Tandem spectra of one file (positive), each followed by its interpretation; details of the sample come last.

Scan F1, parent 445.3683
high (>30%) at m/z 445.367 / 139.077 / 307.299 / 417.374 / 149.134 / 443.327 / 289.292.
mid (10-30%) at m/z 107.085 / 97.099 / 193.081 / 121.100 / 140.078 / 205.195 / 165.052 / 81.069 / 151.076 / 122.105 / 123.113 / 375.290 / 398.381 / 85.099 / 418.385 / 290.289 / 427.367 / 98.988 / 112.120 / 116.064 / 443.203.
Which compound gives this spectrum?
Tentative composition C29H49O3+. RT 542 s.

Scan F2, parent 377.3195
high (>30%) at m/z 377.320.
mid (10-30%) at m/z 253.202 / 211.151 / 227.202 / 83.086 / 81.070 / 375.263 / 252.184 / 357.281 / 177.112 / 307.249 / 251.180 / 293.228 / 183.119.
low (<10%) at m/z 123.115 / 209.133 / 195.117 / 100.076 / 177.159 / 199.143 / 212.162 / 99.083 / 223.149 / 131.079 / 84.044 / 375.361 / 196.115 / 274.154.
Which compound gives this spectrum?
C28H41+; most likely C28H44O2 as [M+H-2H2O]+. No structure assigned. RT 542 s.

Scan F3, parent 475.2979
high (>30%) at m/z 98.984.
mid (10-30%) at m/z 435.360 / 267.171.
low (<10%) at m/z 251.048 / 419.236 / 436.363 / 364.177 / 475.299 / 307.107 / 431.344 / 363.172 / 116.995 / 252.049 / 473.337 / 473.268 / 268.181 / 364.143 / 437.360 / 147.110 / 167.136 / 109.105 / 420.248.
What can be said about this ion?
Tentative composition C28H44O4P+. RT 543 s.
Peak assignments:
- 98.984 H4O4P+
- 267.171 C12H28O4P+
- 307.107 C16H20O4P+
- 419.236 C24H36O4P+ (loss of C4H8)
- 475.299 precursor
Structure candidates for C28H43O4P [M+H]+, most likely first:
- bis(2,4-ditert-butylphenyl) hydrogen phosphate, CC(C)(C)c1ccc(OP(=O)(O)Oc2ccc(C(C)(C)C)cc2C(C)(C)C)c(C(C)(C)C)c1, p=12%
- other, p=88%

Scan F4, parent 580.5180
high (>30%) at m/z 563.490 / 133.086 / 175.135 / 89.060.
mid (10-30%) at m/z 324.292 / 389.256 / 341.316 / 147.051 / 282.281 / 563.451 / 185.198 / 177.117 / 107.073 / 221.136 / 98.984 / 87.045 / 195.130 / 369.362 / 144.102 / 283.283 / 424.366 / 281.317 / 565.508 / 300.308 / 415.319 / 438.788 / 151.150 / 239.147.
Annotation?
Losses from the precursor: NH3 to 563.490. By mass alone: 144.102 C7H14NO2+, 89.060 C4H9O2+. Often a marker: 89.060 (polyethylene glycol unit); isomers are possible. RT 545 s.

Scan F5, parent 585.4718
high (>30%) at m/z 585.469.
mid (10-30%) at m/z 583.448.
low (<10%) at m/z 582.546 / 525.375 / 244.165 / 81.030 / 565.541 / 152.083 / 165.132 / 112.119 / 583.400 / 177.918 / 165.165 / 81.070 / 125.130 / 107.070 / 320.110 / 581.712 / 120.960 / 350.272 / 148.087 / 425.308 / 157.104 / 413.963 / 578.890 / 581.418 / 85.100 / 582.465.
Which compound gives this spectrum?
By mass alone: 107.070 C4H11O3+, 81.070 C6H9+. RT 546 s.

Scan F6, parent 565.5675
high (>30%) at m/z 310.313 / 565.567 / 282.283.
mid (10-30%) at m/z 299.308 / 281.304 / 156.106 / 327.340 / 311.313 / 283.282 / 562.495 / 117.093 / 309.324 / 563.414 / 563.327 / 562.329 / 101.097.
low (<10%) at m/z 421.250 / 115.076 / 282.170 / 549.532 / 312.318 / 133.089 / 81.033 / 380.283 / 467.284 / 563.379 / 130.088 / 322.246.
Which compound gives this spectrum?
Tentative composition C36H73N2O2+. RT 546 s.

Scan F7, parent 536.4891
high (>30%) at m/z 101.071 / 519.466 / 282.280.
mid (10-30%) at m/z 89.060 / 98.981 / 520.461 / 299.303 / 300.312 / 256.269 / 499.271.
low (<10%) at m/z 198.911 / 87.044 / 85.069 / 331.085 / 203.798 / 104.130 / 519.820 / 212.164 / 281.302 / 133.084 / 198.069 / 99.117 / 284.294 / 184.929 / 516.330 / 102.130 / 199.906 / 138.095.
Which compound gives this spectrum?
By mass alone: 101.071 C4H9N2O+, 99.117 C7H15+, 89.060 C4H9O2+, 87.044 C4H7O2+. Often a marker: 89.060 (polyethylene glycol unit); isomers are possible. RT 547 s.

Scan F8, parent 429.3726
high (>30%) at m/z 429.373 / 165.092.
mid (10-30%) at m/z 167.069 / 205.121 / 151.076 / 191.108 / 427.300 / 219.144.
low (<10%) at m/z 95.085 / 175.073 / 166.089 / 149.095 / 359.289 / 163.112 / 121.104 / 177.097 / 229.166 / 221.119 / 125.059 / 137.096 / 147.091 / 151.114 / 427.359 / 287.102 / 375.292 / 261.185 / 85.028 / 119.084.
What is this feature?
Composition C29H49O2+; not identified further. RT 548 s.

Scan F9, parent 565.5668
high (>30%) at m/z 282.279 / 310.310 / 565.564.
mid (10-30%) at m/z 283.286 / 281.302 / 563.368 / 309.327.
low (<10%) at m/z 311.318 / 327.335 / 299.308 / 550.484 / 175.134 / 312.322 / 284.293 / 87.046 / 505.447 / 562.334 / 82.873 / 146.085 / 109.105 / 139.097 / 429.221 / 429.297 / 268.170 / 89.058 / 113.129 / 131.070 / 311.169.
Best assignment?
Tentative composition C36H73N2O2+. RT 548 s.
Peak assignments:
- 282.279 C18H36NO+
- 284.293 C18H38NO+
- 309.327 C20H41N2+
- 310.310 C20H40NO+
- 327.335 C20H43N2O+
- 565.564 precursor
Structure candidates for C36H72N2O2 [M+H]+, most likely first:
- N-[2-(hexadecanoylamino)ethyl]octadecanamide, CCCCCCCCCCCCCCCCCC(=O)NCCNC(=O)CCCCCCCCCCCCCCC, p=19%
- N-[4-(hexadecanoylamino)butyl]hexadecanamide, CCCCCCCCCCCCCCCC(=O)NCCCCNC(=O)CCCCCCCCCCCCCCC, p=11%
- other, p=70%

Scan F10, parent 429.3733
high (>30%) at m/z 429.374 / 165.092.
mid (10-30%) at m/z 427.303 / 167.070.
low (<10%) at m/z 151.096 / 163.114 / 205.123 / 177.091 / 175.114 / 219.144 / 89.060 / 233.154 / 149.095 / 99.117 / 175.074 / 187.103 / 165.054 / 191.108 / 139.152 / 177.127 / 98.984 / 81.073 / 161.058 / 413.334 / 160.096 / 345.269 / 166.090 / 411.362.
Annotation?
Composition C29H49O2+; not identified further. RT 549 s.

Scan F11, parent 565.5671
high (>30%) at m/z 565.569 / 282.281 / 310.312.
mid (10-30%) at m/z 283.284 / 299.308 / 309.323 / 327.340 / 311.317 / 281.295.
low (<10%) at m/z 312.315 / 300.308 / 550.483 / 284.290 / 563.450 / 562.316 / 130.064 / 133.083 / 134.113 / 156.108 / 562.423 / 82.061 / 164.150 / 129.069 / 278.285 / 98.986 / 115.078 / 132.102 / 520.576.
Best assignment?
Composition C36H73N2O2+; not identified further. A better scan would help confirm this. RT 550 s.

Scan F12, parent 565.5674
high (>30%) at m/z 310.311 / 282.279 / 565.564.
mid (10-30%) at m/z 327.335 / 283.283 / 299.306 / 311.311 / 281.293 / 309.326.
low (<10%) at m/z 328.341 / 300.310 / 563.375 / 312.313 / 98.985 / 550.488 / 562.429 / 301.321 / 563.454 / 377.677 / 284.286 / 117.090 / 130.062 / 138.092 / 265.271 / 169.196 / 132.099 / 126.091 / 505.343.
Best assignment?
Likely N-[2-(hexadecanoylamino)ethyl]octadecanamide, CCCCCCCCCCCCCCCCCC(=O)NCCNC(=O)CCCCCCCCCCCCCCC or a close isomer (C36H72N2O2, [M+H]+). RT 550 s.
Peak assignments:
- 281.293 C18H37N2+
- 282.279 C18H36NO+
- 299.306 C18H39N2O+
- 309.326 C20H41N2+
- 310.311 C20H40NO+
- 327.335 C20H43N2O+
- 565.564 precursor
Structure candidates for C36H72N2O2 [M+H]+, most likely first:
- N-[2-(hexadecanoylamino)ethyl]octadecanamide, CCCCCCCCCCCCCCCCCC(=O)NCCNC(=O)CCCCCCCCCCCCCCC, p=72%
- other, p=28%

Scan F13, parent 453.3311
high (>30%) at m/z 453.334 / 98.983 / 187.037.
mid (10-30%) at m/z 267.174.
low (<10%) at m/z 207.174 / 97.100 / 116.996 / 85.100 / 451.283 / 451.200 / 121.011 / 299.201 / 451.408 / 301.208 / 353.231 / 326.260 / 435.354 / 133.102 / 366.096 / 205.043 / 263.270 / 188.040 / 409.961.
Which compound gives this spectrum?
Tentative composition C28H46NaO3+. This ion alone may not settle the call. RT 551 s.
Peak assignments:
- 97.100 C7H13+
- 207.174 C14H23O+
- 299.201 C20H27O2+
- 453.334 precursor

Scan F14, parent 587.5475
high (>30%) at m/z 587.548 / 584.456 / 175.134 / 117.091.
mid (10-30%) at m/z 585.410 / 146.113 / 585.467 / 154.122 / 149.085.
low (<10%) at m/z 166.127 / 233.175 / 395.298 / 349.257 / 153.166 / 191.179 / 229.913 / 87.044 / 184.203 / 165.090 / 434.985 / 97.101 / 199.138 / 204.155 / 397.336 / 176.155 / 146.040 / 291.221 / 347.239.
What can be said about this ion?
By mass alone: 117.091 C6H13O2+, 97.101 C7H13+, 87.044 C4H7O2+. RT 552 s.

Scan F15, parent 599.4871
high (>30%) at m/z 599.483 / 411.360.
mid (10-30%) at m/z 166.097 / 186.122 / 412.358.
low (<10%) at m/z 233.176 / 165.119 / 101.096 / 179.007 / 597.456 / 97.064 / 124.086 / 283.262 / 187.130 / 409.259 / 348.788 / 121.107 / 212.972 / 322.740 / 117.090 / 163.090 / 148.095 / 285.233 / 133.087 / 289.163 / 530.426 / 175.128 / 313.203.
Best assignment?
By mass alone: 166.097 C8H12N3O+. RT 552 s.

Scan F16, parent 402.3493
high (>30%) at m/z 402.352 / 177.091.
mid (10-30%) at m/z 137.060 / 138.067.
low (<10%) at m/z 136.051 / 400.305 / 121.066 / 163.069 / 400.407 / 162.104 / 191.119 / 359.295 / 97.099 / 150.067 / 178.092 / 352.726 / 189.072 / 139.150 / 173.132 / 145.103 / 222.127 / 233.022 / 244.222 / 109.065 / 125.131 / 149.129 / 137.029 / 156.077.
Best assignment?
By mass alone: 173.132 C13H17+, 125.131 C9H17+, 109.065 C7H9O+. RT 553 s.

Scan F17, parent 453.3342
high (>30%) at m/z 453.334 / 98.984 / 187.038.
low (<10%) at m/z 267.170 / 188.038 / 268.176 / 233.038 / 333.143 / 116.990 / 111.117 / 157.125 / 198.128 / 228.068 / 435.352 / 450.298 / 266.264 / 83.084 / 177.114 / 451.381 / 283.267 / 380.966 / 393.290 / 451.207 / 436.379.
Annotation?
Composition C30H45O3+; not identified further. A better scan would help confirm this. RT 553 s.

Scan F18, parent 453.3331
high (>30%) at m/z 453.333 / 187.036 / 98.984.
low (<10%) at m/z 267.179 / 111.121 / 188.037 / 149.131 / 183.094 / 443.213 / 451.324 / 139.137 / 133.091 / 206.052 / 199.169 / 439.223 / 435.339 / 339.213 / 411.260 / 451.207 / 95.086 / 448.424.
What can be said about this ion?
Tentative composition C30H45O3+. A better scan would help confirm this. RT 554 s.

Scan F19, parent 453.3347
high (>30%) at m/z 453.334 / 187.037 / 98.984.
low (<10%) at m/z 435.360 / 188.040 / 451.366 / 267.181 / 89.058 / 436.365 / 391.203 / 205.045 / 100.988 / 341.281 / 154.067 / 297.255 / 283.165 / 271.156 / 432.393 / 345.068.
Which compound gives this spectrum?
Composition C30H45O3+; not identified further. A better scan would help confirm this. RT 555 s.
Peak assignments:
- 187.037 C11H7O3+
- 453.334 precursor

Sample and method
Organism: Homo sapiens
Acquired on: maXis impact HD
Study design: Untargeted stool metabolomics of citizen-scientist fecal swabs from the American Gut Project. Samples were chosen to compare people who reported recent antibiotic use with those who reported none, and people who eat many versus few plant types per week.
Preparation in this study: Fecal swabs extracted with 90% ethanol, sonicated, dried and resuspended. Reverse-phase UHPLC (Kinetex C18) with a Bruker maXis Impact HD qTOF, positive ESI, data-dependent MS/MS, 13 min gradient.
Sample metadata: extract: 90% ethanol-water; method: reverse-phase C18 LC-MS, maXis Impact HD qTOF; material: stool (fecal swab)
Data set: American Gut Phase 1 - Metabolomics
Tags: human, stool, fecal, metabolome
